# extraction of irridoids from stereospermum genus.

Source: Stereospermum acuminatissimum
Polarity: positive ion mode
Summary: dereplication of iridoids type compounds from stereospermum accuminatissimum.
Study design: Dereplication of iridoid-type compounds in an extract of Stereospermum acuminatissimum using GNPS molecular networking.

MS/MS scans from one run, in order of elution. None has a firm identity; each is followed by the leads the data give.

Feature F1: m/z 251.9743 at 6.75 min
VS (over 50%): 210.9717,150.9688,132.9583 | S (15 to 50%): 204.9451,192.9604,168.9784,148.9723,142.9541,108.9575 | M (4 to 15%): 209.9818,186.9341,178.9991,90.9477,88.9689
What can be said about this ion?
Likely inorganic or metal-containing ion.

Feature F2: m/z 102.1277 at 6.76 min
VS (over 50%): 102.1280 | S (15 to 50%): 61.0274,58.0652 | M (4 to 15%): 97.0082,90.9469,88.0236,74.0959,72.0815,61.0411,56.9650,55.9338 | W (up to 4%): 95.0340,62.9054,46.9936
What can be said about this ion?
Likely formula C6H15N ([M+H]+, ion C6H16N+).

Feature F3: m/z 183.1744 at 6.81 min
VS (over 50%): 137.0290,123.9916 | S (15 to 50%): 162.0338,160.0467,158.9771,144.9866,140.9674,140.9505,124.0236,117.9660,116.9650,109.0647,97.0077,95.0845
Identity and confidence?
Unknown.

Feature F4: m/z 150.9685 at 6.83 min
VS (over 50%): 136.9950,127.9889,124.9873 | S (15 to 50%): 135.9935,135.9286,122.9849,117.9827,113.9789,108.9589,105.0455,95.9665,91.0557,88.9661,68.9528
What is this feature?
Losses from the precursor: C2H2O to 108.9589.

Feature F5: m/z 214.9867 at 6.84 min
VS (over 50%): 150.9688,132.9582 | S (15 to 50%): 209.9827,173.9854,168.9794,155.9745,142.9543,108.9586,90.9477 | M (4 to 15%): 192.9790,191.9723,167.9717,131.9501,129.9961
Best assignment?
Likely inorganic or metal-containing ion.

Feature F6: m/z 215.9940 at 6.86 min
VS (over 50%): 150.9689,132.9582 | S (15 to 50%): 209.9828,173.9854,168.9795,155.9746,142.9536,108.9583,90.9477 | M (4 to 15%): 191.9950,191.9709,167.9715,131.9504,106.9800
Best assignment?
Likely inorganic or metal-containing ion.

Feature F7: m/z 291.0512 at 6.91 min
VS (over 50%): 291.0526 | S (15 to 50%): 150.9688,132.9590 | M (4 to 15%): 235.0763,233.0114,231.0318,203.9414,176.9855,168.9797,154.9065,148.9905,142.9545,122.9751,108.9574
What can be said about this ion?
Losses from the precursor: C2H4O2 to 231.0318.

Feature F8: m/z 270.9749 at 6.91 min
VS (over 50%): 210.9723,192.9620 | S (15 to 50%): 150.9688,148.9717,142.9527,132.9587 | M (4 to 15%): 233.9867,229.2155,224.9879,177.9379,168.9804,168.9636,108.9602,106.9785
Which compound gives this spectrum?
Likely inorganic or metal-containing ion.
